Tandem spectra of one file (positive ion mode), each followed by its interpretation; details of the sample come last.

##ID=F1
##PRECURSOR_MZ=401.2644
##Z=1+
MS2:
114.091:316 C6H12NO+
146.117:49 C7H16NO2+
241.191:41 C13H25N2O2+
242.174:999 C13H24NO3+
259.201:119 C13H27N2O3+
369.238:77
Assignment: Tentatively COC(=O)CCCCCNC(=O)CCCCC(=O)NCCCCCC(=O)OC or a related isomer (C20H36N2O6, [M+H]+). RT = 5.7 min

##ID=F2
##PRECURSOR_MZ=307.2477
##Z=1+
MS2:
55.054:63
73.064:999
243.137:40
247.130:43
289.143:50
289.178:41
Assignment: Tentative formulas, best first: C16H35O5+ (41% of fragment height). The first would be C16H34O5 as [M+H]+. If C16H35O5+: peaks explained: 73.064 C4H9O+, 55.054 C4H7+. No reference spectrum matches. RT = 5.4 min

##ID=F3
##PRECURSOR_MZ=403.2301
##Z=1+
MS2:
256.190:14
331.208:254 C15H32NaO6+ (C3H4O2 lost)
332.212:36
403.229:999 C18H36NaO8+ (precursor)
Assignment: Best ion formula, uncertain: C18H36NaO8+. RT = 5.8 min

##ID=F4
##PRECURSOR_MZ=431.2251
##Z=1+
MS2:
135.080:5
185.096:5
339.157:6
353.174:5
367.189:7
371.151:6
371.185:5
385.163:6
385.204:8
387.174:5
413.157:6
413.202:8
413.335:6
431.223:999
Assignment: Best ion formula, uncertain: C19H36NaO9+. This ion alone may not settle the call. RT = 5.6 min

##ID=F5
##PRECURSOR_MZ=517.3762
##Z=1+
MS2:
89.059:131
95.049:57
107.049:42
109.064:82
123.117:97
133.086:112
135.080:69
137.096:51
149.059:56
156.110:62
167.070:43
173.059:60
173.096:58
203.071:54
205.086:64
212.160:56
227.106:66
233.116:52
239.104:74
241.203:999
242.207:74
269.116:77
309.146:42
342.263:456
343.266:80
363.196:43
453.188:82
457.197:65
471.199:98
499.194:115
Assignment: Fragments with one fitting formula: 135.080 C9H11O+, 133.086 C6H13O3+, 123.117 C9H15+, 109.064 C7H9O+, 95.049 C6H7O+, 89.059 C4H9O2+. Formula: undetermined. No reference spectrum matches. RT = 5.2 min

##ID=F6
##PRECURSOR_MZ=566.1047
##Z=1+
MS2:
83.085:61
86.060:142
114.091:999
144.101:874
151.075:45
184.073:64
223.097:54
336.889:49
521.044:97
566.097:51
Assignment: Fragments with one fitting formula: 144.101 C7H14NO2+, 114.091 C6H12NO+, 86.060 C4H8NO+, 83.085 C6H11+. Formula: undetermined. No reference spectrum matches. RT = 5.5 min

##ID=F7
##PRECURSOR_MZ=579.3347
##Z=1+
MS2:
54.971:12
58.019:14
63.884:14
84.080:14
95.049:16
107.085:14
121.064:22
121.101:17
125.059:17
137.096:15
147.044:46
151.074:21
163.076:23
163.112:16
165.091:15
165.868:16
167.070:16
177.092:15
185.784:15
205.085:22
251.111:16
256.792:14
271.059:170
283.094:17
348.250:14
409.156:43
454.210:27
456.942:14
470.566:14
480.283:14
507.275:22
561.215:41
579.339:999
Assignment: Fragments with one fitting formula: 167.070 C9H11O3+, 165.091 C10H13O2+, 125.059 C7H9O2+, 121.101 C9H13+, 121.064 C8H9O+, 107.085 C8H11+, 95.049 C6H7O+. Formula: undetermined. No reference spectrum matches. RT = 5.8 min

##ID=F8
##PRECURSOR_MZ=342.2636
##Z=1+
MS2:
58.065:107 C3H8N+
81.069:12 C6H9+
84.080:14 C5H10N+
95.085:8 C7H11+
114.091:7 C6H12NO+
123.116:134 C9H15+
124.120:11
140.143:110 C9H18N+
141.146:10
203.127:16 C10H19O4+
283.108:13
294.315:12
297.150:8
306.314:9
311.101:11
324.325:173
325.328:29
342.265:999 C19H36NO4+ (precursor)
Assignment: Best ion formula, uncertain: C19H36NO4+. RT = 5.5 min

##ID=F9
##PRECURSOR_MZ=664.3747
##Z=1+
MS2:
59.049:40 C3H7O+
117.054:999 C5H9O3+
161.081:109 C7H13O4+
Assignment: Best ion formula, uncertain: C28H58NO16+. RT = 5.5 min.
Possible structures for C28H54O16 [M+NH4]+ (probability): 11% O=C(O)CCOCCOCCOCCOCCOCCOCCOCCOCCOCCOCCOCCOCCC(=O)O; 3% COC(=O)COCCOCCOCCOCCOCCOCCOCCOCCOCCOCCOCCOCC(=O)OC; 86% none of these

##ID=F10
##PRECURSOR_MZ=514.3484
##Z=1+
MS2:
114.091:420 C6H12NO+
129.090:47 C7H13O2+ (*CCCCCC(=O)OC)
209.164:55 C12H21N2O+
215.127:58 C11H19O4+
228.158:79 C12H22NO3+
241.190:78 C13H25N2O2+
242.174:393 C13H24NO3+ (*CCCCCC(=O)NCCCCCC(=O)OC)
259.201:190 C13H27N2O3+ (*NCCCCCC(=O)NCCCCCC(=O)OC)
341.243:95 C18H33N2O4+
354.274:124 C19H36N3O3+
355.258:999 C19H35N2O4+ (*CCCCCC(=O)NCCCCCC(=O)NCCCCCC(=O)OC)
372.284:137 C19H38N3O4+ (*NCCCCCC(=O)NCCCCCC(=O)NCCCCCC(=O)OC)
482.322:67
514.342:75 C26H48N3O7+ (precursor)
Assignment: [M+H]+ of C26H47N3O7, probably COC(=O)CCCCCNC(=O)CCCCCNC(=O)CCCCCNC(=O)CCCCC(=O)OC. RT = 5.8 min.
Possible structures for C26H47N3O7 [M+H]+ (probability): 74% COC(=O)CCCCCNC(=O)CCCCCNC(=O)CCCCCNC(=O)CCCCC(=O)OC; 26% none of these

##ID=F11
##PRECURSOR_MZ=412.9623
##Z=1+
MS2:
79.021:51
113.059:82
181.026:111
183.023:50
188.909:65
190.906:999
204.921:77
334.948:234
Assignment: Reads as inorganic or metal-containing ion. RT = 5.7 min

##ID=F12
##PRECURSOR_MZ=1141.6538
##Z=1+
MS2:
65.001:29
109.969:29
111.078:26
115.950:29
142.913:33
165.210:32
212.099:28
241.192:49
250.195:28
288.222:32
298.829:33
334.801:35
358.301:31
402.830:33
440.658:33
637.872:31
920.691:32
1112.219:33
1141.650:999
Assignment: Best ion formula, uncertain: C52H101O26+. This ion alone may not settle the call. RT = 5.3 min

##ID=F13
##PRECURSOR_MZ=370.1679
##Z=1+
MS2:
67.054:69 C5H7+
84.044:489 C4H6NO+
94.065:110 C6H8N+
109.064:103 C7H9O+
114.091:43 C6H12NO+
116.016:48 C4H6NOS+
118.032:93 C4H8NOS+
127.075:234 C7H11O2+
128.053:999 C6H10NS+
150.091:43 C9H12NO+
167.052:44 C9H11OS+
184.079:168 C9H14NOS+
220.133:50 C13H18NO2+
254.120:54 C13H20NO2S+
310.147:77 C16H24NO3S+ (C2H4O2 lost)
370.165:71 C18H28NO5S+ (precursor)
Assignment: C18H28NO5S+; most likely C18H27NO5S as [M+H]+. No structure assigned. RT = 5.3 min

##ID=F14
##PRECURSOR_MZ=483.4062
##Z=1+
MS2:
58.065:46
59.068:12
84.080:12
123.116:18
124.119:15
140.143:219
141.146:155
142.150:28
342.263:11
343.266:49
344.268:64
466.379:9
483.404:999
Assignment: Best ion formula, uncertain: C28H53N2O4+. What was isolated is the M+2 isotope of that ion. RT = 5.2 min

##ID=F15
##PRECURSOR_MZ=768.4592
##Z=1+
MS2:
87.044:357 C4H7O2+
89.059:721 C4H9O2+
107.070:43 C4H11O3+
113.059:93 C6H9O2+
117.054:999 C5H9O3+
117.091:43 C6H13O2+
131.070:82 C6H11O3+
133.085:614 C6H13O3+
140.143:159
141.146:55
161.081:90 C7H13O4+
177.111:92 C8H17O4+
241.204:54
481.398:441
482.402:860
Assignment: C33H70NO18+; most likely C33H66O18 as [M+NH4]+. No structure assigned. RT = 5.1 min.
Possible structures for C33H66O18 [M+NH4]+ (probability): 51% COC(=O)COCCOCCOCCOCCOCCOCCOCCOCCOCCOCCOCCOCCOCCOCCOCCO; 9% O=C(O)CCOCCOCCOCCOCCOCCOCCOCCOCCOCCOCCOCCOCCOCCOCCOCCO; 40% none of these

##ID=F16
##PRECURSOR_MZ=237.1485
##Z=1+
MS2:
99.044:7 C5H7O2+
109.064:5 C7H9O+
119.085:5 C9H11+
121.065:7 C8H9O+
131.085:5 C10H11+
133.101:9 C10H13+
135.080:10 C9H11O+
135.117:7 C10H15+
137.059:9 C8H9O2+
139.075:10 C8H11O2+ (C6H10O lost)
149.096:10 C10H13O+ (C4H8O2 lost)
149.132:8 C11H17+ (C3H4O3 lost)
151.075:6 C9H11O2+ (C5H10O lost)
153.091:7 C9H13O2+ (C5H8O lost)
159.117:105 C12H15+ (C2H6O3 lost)
161.096:10 C11H13O+ (C3H8O2 lost)
163.075:37 C10H11O2+ (C4H10O lost)
163.111:6 C11H15O+ (C3H6O2 lost)
173.132:12 C13H17+ (CH2O2 + H2O lost)
175.111:5 C12H15O+ (C2H6O2 lost)
177.091:16 C11H13O2+ (C3H8O lost)
177.127:51 C12H17O+ (C2H4O2 lost)
181.086:80 C10H13O3+ (C4H8 lost)
191.106:12 C12H15O2+ (C2H6O lost)
191.142:13 C13H19O+ (CH2O2 lost)
195.116:9
195.137:5 C12H19O2+ (C2H2O lost)
201.127:12 C14H17O+ (2 H2O lost)
205.049:10
205.085:9
209.096:11
209.116:5 C12H17O3+ (C2H4 lost)
209.132:11
219.101:7
219.138:65 C14H19O2+ (H2O lost)
237.147:999 C14H21O3+ (precursor)
Assignment: C14H21O3+; most likely C14H20O3 as [M+H]+. No structure assigned. RT = 5.8 min

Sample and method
Source given for the study: environmental samples
MS platform: LTQ Orbitrap Elite
Setting: pier ocean water
Material: seawater or river water
Method: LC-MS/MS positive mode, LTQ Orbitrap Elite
Extract: PPL solid-phase extraction
Site: Imperial Beach
Latitude and longitude as deposited: 32.58 N, 117.14 W
Data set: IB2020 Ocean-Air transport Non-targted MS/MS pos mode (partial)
